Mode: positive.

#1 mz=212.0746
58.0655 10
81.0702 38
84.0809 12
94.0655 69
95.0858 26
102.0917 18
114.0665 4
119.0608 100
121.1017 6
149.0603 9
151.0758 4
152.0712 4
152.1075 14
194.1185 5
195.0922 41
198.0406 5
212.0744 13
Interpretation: By mass alone: 152.1075 C9H14NO+, 121.1017 C9H13+, 95.0858 C7H11+, 94.0655 C6H8N+, 84.0809 C5H10N+, 81.0702 C6H9+, 58.0655 C3H8N+. Formula: undetermined. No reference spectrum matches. RT = 10.4 min

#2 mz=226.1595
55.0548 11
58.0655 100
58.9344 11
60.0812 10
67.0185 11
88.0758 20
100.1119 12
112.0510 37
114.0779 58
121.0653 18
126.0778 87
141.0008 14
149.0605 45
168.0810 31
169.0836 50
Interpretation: By mass alone: 60.0812 C3H10N+, 55.0548 C4H7+. Formula: undetermined. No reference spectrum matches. RT = 10.4 min

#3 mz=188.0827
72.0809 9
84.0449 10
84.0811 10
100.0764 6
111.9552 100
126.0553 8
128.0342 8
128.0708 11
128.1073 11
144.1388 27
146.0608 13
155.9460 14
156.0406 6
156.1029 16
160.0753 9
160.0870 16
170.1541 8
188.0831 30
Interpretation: Composition C10H10N3O+; not identified further. This scan alone may not settle the call. Some main peaks are unassigned, so the spectrum may be mixed. RT = 11.0 min

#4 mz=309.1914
58.9299 4
59.0496 5 C3H7O+
80.9481 8
81.0705 4 C6H9+
87.0445 13 C4H7O2+
89.0602 5 C4H9O2+
99.0440 4 C5H7O2+
103.0394 100 C4H7O3+
111.8889 4
114.0782 5
114.1276 7
119.0707 8 C5H11O3+
124.0764 12
126.0781 6
147.0661 6 C6H11O4+
247.0950 6
264.7660 6
276.0105 5
Interpretation: C14H29O7+; most likely C14H28O7 as [M+H]+. No structure assigned. (p = 0.88). RT = 10.9 min.
Chance of each structure for C14H28O7 [M+H]+: 0.07 2-[2-[2-[2-(2-butoxyethoxy)ethoxy]ethoxy]ethoxy]acetic acid, CCCCOCCOCCOCCOCCOCC(=O)O; 0.05 CCCCOC(=O)COCCOCCOCCOCCO; 0.04 CC(C)(C)OC(=O)COCCOCCOCCOCCO; 0.84 something else

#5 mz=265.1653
58.0656 38
59.0689 8
103.0394 100 C4H7O3+
121.0499 6 C4H9O4+
Interpretation: Ion formula probably C12H25O6+. (p = 0.55). RT = 10.7 min

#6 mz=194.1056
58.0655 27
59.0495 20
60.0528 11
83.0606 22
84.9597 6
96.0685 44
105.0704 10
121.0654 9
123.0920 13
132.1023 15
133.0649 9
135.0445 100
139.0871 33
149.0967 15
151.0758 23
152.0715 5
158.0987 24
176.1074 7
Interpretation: By mass alone: 152.0715 C8H10NO2+, 151.0758 C9H11O2+, 149.0967 C10H13O+, 139.0871 C7H11N2O+, 133.0649 C9H9O+, 123.0920 C7H11N2+, 121.0654 C8H9O+, 83.0606 C4H7N2+, 59.0495 C3H7O+, 58.0655 C3H8N+. Formula: undetermined. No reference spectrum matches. RT = 10.4 min

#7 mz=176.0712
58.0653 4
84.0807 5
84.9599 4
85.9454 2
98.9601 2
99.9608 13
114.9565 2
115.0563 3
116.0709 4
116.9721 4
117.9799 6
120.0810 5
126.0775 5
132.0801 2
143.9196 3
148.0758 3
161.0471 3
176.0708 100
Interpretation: Ion formula probably C10H10NO2+. This spectrum alone may not be enough to confirm it. RT = 11.1 min

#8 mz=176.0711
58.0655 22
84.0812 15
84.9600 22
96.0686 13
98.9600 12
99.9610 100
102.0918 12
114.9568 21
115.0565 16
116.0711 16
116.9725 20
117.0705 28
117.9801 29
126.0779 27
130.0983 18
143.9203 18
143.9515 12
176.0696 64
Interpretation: Ion formula probably C10H10NO2+. This scan alone may not settle the call. RT = 10.5 min

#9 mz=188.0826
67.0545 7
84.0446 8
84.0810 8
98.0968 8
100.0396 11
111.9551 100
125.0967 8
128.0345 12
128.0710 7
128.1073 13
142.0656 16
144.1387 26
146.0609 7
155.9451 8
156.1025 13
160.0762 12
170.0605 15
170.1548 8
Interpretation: By mass alone: 142.0656 C10H8N+, 128.1073 C7H14NO+, 125.0967 C8H13O+, 98.0968 C6H12N+, 84.0810 C5H10N+, 84.0446 C4H6NO+, 67.0545 C5H7+. Formula: undetermined. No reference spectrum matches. RT = 10.5 min

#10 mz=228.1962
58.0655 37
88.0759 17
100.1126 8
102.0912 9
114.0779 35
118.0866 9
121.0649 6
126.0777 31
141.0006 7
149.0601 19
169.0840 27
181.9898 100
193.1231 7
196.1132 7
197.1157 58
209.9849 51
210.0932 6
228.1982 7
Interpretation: Ion formula probably C13H26NO2+. This scan alone may not settle the call. RT = 11.3 min

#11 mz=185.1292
81.0702 28 C6H9+
88.0219 20
93.0700 27 C7H9+ (C2H8N2O2 lost)
102.0917 20 C5H12NO+ (C4H5NO lost)
107.0857 54 C8H11+ (CH6N2O2 lost)
108.9613 52
109.0650 21 C7H9O+ (C2H8N2O lost)
111.0443 86 C6H7O2+ (C3H10N2 lost)
121.1016 72
125.0239 100
125.0603 31 C7H9O2+ (C2H8N2 lost)
125.0964 40 C8H13O+ (CH4N2O lost)
137.0602 24
139.1127 48
149.0604 25
149.0967 18
167.1076 35
185.1289 41 precursor
Interpretation: Ion formula probably C9H17N2O2+. This spectrum alone may not be enough to confirm it. (p = 0.74). RT = 10.4 min

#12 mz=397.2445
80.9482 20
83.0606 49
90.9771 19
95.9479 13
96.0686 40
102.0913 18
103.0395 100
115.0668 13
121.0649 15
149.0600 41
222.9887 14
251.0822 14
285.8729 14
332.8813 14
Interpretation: By mass alone: 121.0649 C8H9O+, 103.0395 C4H7O3+, 102.0913 C5H12NO+, 83.0606 C4H7N2+. Formula: undetermined. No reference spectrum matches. RT = 11.3 min

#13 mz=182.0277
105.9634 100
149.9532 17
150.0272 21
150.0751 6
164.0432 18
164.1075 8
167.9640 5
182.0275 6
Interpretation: Likely calcium adduct ion: CaC2H12N3O2S+. (p = 0.58). RT = 10.9 min

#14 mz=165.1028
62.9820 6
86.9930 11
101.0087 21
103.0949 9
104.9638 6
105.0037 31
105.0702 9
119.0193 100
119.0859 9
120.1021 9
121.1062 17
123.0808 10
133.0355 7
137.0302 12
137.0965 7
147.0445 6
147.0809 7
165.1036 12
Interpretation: Ion formula probably C9H13N2O+. This spectrum alone may not be enough to confirm it. Some main peaks are unassigned, so the spectrum may be mixed. RT = 10.9 min

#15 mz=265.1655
58.0654 8
80.9482 6
81.0452 6
103.0393 100 C4H7O3+
119.0861 4 C9H11+
121.0500 6 C4H9O4+
122.0720 6
123.0805 5 C8H11O+
131.0863 4 C10H11+
149.0947 4
155.0823 7
173.0961 5
177.1273 7
201.1272 6
205.0870 9
219.1373 6
236.0872 6
247.1167 11
Interpretation: C12H25O6+; most likely C12H24O6 as [M+H]+. No structure assigned. (p = 0.70). RT = 11.1 min.
Chance of each structure for C12H24O6 [M+H]+: 0.13 CCCCOCCOCCOCCOC(=O)CO (in silico); 0.05 2-[2-[2-(2-butoxyethoxy)ethoxy]ethoxy]acetic acid, CCCCOCCOCCOCCOCC(=O)O; 0.04 butyl 2-[2-[2-(2-hydroxyethoxy)ethoxy]ethoxy]acetate, CCCCOC(=O)COCCOCCOCCO; 0.78 something else

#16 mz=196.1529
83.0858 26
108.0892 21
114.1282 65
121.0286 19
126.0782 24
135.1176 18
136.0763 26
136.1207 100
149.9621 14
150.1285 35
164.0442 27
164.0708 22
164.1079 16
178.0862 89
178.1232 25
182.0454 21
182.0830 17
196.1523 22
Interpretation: Formula: undetermined. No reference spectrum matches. RT = 11.4 min

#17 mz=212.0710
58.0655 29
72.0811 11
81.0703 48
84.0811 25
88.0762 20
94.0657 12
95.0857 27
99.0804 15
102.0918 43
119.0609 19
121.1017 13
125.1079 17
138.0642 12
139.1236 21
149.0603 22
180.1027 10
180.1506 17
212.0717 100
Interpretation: By mass alone: 119.0609 C7H7N2+, 88.0762 C4H10NO+, 72.0811 C4H10N+, 58.0655 C3H8N+. Formula: undetermined. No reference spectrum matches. RT = 11.2 min

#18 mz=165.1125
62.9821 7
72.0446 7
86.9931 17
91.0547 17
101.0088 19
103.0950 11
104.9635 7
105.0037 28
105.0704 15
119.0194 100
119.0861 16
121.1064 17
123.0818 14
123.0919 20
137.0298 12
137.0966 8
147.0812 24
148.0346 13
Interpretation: By mass alone: 123.0919 C7H11N2+. Formula: undetermined. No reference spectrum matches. RT = 11.0 min

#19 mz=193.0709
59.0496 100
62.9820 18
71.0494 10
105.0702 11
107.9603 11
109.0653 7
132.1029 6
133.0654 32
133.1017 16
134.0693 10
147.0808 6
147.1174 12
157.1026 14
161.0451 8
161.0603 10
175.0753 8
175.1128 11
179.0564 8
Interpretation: C7H13O6+; most likely C7H12O6 as [M+H]+. No structure assigned. RT = 10.6 min

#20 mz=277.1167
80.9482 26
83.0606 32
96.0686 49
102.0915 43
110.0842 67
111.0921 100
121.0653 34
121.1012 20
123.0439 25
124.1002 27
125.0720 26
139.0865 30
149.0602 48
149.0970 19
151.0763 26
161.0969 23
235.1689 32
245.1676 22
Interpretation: By mass alone: 149.0970 C10H13O+, 121.1012 C9H13+, 121.0653 C8H9O+, 111.0921 C6H11N2+, 102.0915 C5H12NO+, 83.0606 C4H7N2+. Formula: undetermined. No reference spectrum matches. RT = 11.2 min

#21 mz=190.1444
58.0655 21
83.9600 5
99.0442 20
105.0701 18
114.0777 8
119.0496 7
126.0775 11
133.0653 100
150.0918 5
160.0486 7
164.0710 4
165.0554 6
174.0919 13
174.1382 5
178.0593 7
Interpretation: Composition C9H20NO3+; not identified further. Some main peaks are unassigned, so the spectrum may be mixed. RT = 10.5 min

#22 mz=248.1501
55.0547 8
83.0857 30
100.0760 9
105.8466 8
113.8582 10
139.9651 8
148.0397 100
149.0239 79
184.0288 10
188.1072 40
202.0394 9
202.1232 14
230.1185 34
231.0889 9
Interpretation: By mass alone: 100.0760 C5H10NO+, 83.0857 C6H11+, 55.0547 C4H7+. Formula: undetermined. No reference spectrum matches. RT = 11.3 min

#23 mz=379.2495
58.0656 7
73.0286 27 C3H5O2+
80.0545 16
83.0608 11
87.0442 14 C4H7O2+
89.0600 100
96.0683 6
102.0681 14
133.0866 32
149.0596 13 C9H9O2+
209.8568 6
220.9619 7
273.7412 6
Interpretation: Ion formula probably C22H35O5+. (p = 0.76). RT = 11.4 min

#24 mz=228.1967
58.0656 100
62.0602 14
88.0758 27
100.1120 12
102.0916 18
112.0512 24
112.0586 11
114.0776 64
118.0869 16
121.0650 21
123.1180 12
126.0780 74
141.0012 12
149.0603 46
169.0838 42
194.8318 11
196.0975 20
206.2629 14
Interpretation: Ion formula probably C13H26NO2+. RT = 10.7 min

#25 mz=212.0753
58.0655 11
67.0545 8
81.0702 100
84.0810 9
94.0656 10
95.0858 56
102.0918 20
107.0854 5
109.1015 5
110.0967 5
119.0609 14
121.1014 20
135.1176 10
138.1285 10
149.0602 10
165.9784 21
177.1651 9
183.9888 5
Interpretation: By mass alone: 121.1014 C9H13+, 95.0858 C7H11+, 94.0656 C6H8N+, 84.0810 C5H10N+, 81.0702 C6H9+, 67.0545 C5H7+, 58.0655 C3H8N+. Formula: undetermined. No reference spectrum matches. RT = 10.8 min

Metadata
Acquired on: Q Exactive
Preparation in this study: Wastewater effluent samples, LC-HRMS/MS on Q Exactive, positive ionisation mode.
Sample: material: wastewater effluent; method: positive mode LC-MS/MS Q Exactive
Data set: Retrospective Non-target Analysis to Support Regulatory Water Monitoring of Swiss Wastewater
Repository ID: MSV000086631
